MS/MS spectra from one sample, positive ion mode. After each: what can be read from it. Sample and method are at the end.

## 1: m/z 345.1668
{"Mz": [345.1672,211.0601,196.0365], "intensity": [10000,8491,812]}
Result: Tentative formulas, best first: C15H25N2O7+ (score 0.11, explains 96%). Retention 205 s.

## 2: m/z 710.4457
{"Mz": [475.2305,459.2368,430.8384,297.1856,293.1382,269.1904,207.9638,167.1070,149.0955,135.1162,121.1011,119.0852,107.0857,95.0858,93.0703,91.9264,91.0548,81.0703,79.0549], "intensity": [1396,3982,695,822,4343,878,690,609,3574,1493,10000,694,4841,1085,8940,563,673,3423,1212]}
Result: Fragments with one fitting formula: 121.1011 C9H13+, 119.0852 C9H11+, 107.0857 C8H11+, 95.0858 C7H11+, 93.0703 C7H9+, 91.0548 C7H7+, 81.0703 C6H9+, 79.0549 C6H7+. Retention 207 s.

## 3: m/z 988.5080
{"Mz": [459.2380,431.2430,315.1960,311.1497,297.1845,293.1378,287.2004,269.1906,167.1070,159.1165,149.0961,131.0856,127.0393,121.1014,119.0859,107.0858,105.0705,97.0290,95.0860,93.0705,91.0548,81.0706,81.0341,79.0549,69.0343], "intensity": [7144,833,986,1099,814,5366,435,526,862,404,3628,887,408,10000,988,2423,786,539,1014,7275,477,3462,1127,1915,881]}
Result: Ion formula probably C48H78NO20+. Estimated probability 0.54. Retention 210 s.
Peaks: 69.0343 C4H5O+; 79.0549 C6H7+; 81.0341 C5H5O+; 81.0706 C6H9+; 91.0548 C7H7+; 93.0705 C7H9+; 95.0860 C7H11+; 97.0290 C5H5O2+; 105.0705 C8H9+; 107.0858 C8H11+; 119.0859 C9H11+; 121.1014 C9H13+; 127.0393 C6H7O3+; 131.0856 C10H11+; 149.0961 C10H13O+; 159.1165 C12H15+; 167.1070 C10H15O2+; 269.1906 C19H25O+; 287.2004 C19H27O2+; 293.1378 C16H21O5+; 297.1845 C20H25O2+; 311.1497 C16H23O6+; 315.1960 C20H27O3+; 431.2430 C25H35O6+; 459.2380 C26H35O7+

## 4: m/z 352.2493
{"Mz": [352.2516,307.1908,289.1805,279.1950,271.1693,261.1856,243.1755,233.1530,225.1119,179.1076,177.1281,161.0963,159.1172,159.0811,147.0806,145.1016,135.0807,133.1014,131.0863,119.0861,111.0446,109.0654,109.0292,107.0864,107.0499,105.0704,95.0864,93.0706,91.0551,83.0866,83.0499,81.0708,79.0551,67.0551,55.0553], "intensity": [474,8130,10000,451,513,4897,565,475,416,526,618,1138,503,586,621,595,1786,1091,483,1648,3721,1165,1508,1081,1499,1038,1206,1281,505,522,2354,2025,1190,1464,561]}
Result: Likely formula C20H30O4 ([M+NH4]+, ion C20H34NO4+). Estimated probability 0.78. Retention 212 s.
Peaks: 55.0553 C4H7+; 67.0551 C5H7+; 79.0551 C6H7+; 81.0708 C6H9+; 83.0499 C5H7O+; 83.0866 C6H11+; 91.0551 C7H7+; 93.0706 C7H9+; 95.0864 C7H11+; 105.0704 C8H9+; 107.0499 C7H7O+; 107.0864 C8H11+; 109.0292 C6H5O2+; 109.0654 C7H9O+; 111.0446 C6H7O2+; 119.0861 C9H11+; 131.0863 C10H11+; 133.1014 C10H13+; 135.0807 C9H11O+; 145.1016 C11H13+; 147.0806 C10H11O+; 159.0811 C11H11O+; 159.1172 C12H15+; 161.0963 C11H13O+; 177.1281 C12H17O+; 179.1076 C11H15O2+; 225.1119 C12H17O4+; 233.1530 C15H21O2+; 243.1755 C17H23O+; 261.1856 C17H25O2+ loss of C3H9NO2; 271.1693 C18H23O2+ loss of C2H11NO2; 279.1950 C17H27O3+ loss of C3H7NO; 289.1805 C18H25O3+ loss of C2H9NO; 307.1908 C18H27O4+ loss of C2H7N; 352.2516 C20H34NO4+ (precursor)

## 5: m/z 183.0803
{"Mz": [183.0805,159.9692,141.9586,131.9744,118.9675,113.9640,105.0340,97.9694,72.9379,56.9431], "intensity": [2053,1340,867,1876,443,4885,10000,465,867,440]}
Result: [M+H]+ of C13H10O, probably Benzophenone, O=C(c1ccccc1)c1ccccc1. Estimated probability 0.83. Retention 214 s.
Peaks: 105.0340 C7H5O+ benzoyl; 183.0805 C13H11O+ (precursor)
Candidates for C13H10O [M+H]+, with the chance of each: Benzophenone, O=C(c1ccccc1)c1ccccc1: 83%; none of these: 17%

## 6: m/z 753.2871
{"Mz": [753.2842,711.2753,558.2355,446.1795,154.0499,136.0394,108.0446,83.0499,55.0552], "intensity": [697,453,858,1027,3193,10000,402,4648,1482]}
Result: Fragments with one fitting formula: 83.0499 C5H7O+, 55.0552 C4H7+. Retention 215 s.

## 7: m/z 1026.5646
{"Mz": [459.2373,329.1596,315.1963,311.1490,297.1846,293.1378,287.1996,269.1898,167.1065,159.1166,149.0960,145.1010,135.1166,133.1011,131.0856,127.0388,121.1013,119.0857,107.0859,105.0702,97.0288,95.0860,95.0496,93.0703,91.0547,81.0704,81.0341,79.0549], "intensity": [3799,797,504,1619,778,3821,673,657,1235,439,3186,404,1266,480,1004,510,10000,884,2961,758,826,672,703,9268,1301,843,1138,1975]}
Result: Fragments with one fitting formula: 135.1166 C10H15+, 131.0856 C10H11+, 121.1013 C9H13+, 119.0857 C9H11+, 107.0859 C8H11+, 105.0702 C8H9+, 95.0860 C7H11+, 93.0703 C7H9+, 91.0547 C7H7+, 81.0704 C6H9+, 81.0341 C5H5O+, 79.0549 C6H7+. Retention 222 s.

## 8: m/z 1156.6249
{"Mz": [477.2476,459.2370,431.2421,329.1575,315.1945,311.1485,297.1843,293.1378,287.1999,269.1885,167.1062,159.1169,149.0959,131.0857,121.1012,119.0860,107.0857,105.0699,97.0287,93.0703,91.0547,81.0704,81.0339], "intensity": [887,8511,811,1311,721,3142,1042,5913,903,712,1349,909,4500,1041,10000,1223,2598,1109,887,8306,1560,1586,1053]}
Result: Ion formula probably C58H94NO22+. Likely class: Prenol lipids. Estimated probability 0.53. Retention 231 s.
Peaks: 81.0339 C5H5O+; 81.0704 C6H9+; 91.0547 C7H7+; 93.0703 C7H9+; 97.0287 C5H5O2+; 105.0699 C8H9+; 107.0857 C8H11+; 119.0860 C9H11+; 121.1012 C9H13+; 131.0857 C10H11+; 149.0959 C10H13O+; 159.1169 C12H15+; 167.1062 C10H15O2+; 287.1999 C19H27O2+; 293.1378 C16H21O5+; 297.1843 C20H25O2+; 311.1485 C16H23O6+; 315.1945 C20H27O3+; 431.2421 C25H35O6+; 459.2370 C26H35O7+; 477.2476 C26H37O8+
Candidates for C58H90O22 [M+NH4]+, with the chance of each: CC=C(C)C(=O)OC1C(OC(=O)C(C)=CC)C2(CO)C(O)CC3(C)C(=CCC4C5(C)CCC(OC6OC(C(=O)O)C(O)C(OC7OC(C)C(O)C(OC8OC(CO)C(O)C(O)C8O)C7O)C6O)C(C)(C)C5CCC43C)C2CC1(C)C: 14%; CC=C(C)C(=O)OC1C(OC(=O)C(C)=CC)C2(CO)C(O)CC3(C)C(=CCC4C5(C)CCC(OC6OC(C(=O)O)C(O)C(COC7OCC(O)C(O)C7O)C6OC6OC(CO)C(O)C(O)C6O)C(C)(C)C5CCC43C)C2CC1(C)C: 6%; CC=C(C)C(=O)OC1C(OC(=O)C(C)=CC)C2(CO)C(O)CC3(C)C(=CCC4C5(C)CCC(OC6OC(C(=O)O)C(O)C(OC7OC(CO)C(O)C7O)CC6OC6OC(CO)C(O)C(O)C6O)C(C)(C)C5CCC43C)C2CC1(C)C: 6%; CC=C(C)C(=O)CC1C(OC(=O)C(C)=CC)C(C)(C)CC2C3=CCC4C5(C)CCC(OC6OC(C(=O)O)C(O)C(OC7OC(CO)C(O)C7O)C6OC6OC(CO)C(O)C(O)C6O)C(C)(C)C5CCC4(C)C3(C)C(O)C(O)C21CO: 5%; Acutanguloside F methyl ester, CC=C(C)C(=O)OC1C(OC(=O)C(C)=CC)C2(CO)C(O)CC3(C)C(=CCC4C5(C)CCC(OC6OC(C(=O)OC)C(O)C(OC7OCC(O)C(O)C7O)C6OC6OC(CO)C(O)C(O)C6O)C(C)(C)C5CCC43C)C2CC1(C)C: 4%; none of these: 65%

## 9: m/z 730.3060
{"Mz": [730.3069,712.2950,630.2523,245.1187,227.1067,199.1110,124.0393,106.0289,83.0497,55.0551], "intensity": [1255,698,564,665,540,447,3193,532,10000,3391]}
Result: Tentative formulas, best first: C35H49NNaO14+ (score 0.17, explains 94%). Fragments with one fitting formula: 55.0551 C4H7+. Retention 231 s.

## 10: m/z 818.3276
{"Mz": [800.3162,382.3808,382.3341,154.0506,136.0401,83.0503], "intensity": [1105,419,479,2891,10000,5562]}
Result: Losses from the precursor: H2O to 800.3162. Fragments with one fitting formula: 83.0503 C5H7O+. Retention 237 s.

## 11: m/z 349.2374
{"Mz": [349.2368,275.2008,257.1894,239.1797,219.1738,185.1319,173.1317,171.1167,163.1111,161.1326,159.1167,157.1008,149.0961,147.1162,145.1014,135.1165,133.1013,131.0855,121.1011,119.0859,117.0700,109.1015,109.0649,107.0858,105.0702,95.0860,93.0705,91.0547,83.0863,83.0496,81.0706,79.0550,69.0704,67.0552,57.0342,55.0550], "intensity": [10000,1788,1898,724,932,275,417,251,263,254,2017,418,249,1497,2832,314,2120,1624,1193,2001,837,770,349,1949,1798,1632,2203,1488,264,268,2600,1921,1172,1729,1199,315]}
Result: Ion formula probably C21H33O4+. Estimated probability 0.79. Retention 241 s.
Peaks: 55.0550 C4H7+; 57.0342 C3H5O+; 67.0552 C5H7+; 69.0704 C5H9+; 79.0550 C6H7+; 81.0706 C6H9+; 83.0496 C5H7O+; 83.0863 C6H11+; 91.0547 C7H7+; 93.0705 C7H9+; 95.0860 C7H11+; 105.0702 C8H9+; 107.0858 C8H11+; 109.0649 C7H9O+; 109.1015 C8H13+; 117.0700 C9H9+; 119.0859 C9H11+; 121.1011 C9H13+; 131.0855 C10H11+; 133.1013 C10H13+; 135.1165 C10H15+; 145.1014 C11H13+; 147.1162 C11H15+; 149.0961 C10H13O+; 157.1008 C12H13+; 159.1167 C12H15+; 161.1326 C12H17+; 163.1111 C11H15O+; 171.1167 C13H15+; 185.1319 C14H17+; 219.1738 C15H23O+; 239.1797 C18H23+; 257.1894 C18H25O+ loss of C3H8O3; 275.2008 C18H27O2+ loss of C3H6O2; 349.2368 C21H33O4+ (precursor)

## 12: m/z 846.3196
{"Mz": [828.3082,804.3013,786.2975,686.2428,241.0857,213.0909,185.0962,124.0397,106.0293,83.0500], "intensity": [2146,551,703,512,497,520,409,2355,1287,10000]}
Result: Ion formula probably C41H52NO18+. Estimated probability 0.77. Retention 245 s.
Peaks: 83.0500 C5H7O+; 106.0293 C6H4NO+; 124.0397 C6H6NO2+; 185.0962 C13H13O+; 213.0909 C14H13O2+; 241.0857 C15H13O3+; 786.2975 C39H48NO16+ loss of C2H4O2; 828.3082 C41H50NO17+ loss of H2O

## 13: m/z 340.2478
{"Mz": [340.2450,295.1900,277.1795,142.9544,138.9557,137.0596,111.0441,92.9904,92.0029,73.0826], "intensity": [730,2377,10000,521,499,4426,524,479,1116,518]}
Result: Ion formula probably C19H34NO4+. Estimated probability 0.50. Retention 248 s.
Peaks: 111.0441 C6H7O2+; 137.0596 C8H9O2+; 277.1795 C17H25O3+ loss of C2H9NO; 295.1900 C17H27O4+ loss of C2H7N

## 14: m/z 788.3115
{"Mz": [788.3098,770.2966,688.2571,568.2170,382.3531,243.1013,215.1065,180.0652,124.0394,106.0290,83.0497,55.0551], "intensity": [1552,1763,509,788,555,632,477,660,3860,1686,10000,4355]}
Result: Ion formula probably C39H50NO16+. Estimated probability 0.80. Retention 248 s.
Peaks: 55.0551 C4H7+; 83.0497 C5H7O+; 180.0652 C9H10NO3+; 215.1065 C14H15O2+; 243.1013 C15H15O3+; 568.2170 C30H34NO10+; 688.2571 C34H42NO14+; 788.3098 C39H50NO16+ (precursor)

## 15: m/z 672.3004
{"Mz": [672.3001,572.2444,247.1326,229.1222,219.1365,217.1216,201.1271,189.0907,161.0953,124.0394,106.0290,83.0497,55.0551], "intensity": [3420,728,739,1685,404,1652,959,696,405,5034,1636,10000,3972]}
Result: Ion formula probably C33H47NNaO12+. Another ion of the same compound would help confirm this. Estimated probability 0.90. Retention 251 s.
Peaks: 55.0551 C4H7+; 83.0497 C5H7O+; 106.0290 C6H4NO+; 124.0394 C6H6NO2+; 189.0907 C12H13O2+; 201.1271 C14H17O+; 219.1365 C12H20NaO2+; 229.1222 C15H17O2+; 572.2444 C28H39NNaO10+; 672.3001 C33H47NNaO12+ (precursor)

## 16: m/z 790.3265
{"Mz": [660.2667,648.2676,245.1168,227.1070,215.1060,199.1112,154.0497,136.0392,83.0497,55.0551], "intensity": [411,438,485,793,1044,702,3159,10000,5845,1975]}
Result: Likely formula C39H51NO16 ([M+H]+, ion C39H52NO16+). Estimated probability 0.73. Retention 251 s.
Peaks: 55.0551 C4H7+; 83.0497 C5H7O+; 136.0392 C7H6NO2+; 154.0497 C7H8NO3+; 199.1112 C14H15O+; 215.1060 C14H15O2+; 227.1070 C15H15O2+; 245.1168 C15H17O3+; 648.2676 C32H42NO13+; 660.2667 C33H42NO13+
Candidates for C39H51NO16 [M+H]+, with the chance of each: CC=C(C)C(=O)OC1C(OC(C)=O)C2C(OC(C)=O)C3(OC2(C)C)C(C)C(OC(C)=O)C(OC(=O)c2ccc(=O)n(C)c2)C(OC(C)=O)C13COC(=O)C(C)C: 22%; none of these: 78%

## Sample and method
Organism: Ichnocarpus frutescens
Instrument: Q Exactive
Preparation in this study: Leaves extracted with 100% ethyl acetate, C18 solid phase extraction, reverse phase C18 LC-MS on Q Exactive, positive electrospray ionization.
Extract: ethyl acetate (100%)
Method: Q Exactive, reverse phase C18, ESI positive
Material: leaves
Project: sdiv ecometabolomics toydataset
